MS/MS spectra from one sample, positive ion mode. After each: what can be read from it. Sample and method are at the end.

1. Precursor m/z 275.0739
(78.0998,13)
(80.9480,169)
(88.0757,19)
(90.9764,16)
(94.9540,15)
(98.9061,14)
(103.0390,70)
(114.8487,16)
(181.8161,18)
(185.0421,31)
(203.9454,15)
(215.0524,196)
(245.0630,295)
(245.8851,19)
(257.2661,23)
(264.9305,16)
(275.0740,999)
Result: Precursor loses CH2O to 245.0630, C2H4O2 to 215.0524. It comes off at 10.2 min.

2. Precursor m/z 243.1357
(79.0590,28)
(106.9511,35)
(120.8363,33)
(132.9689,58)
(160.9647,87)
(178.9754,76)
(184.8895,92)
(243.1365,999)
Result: Ion formula C14H20NaO2+; adduct and structure open. Another ion of the same compound would help confirm this. It comes off at 10.3 min.

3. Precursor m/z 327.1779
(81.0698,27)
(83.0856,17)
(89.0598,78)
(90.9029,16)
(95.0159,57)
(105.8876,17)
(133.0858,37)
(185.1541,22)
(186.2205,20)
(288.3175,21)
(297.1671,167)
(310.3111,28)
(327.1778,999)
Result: Ion formula probably C15H28NaO6+. Estimated probability 0.71. It comes off at 10.4 min.
Assigned peaks: m/z 81.0698 C6H9+; m/z 83.0856 C6H11+; m/z 89.0598 C4H9O2+; m/z 133.0858 C6H13O3+ loss of C9H15NaO3; m/z 185.1541 C11H21O2+ loss of C4H7NaO4; m/z 297.1671 C14H26NaO5+ loss of CH2O; m/z 327.1778 precursor

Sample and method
Acquired on: Q Exactive
Run type: blank
Method: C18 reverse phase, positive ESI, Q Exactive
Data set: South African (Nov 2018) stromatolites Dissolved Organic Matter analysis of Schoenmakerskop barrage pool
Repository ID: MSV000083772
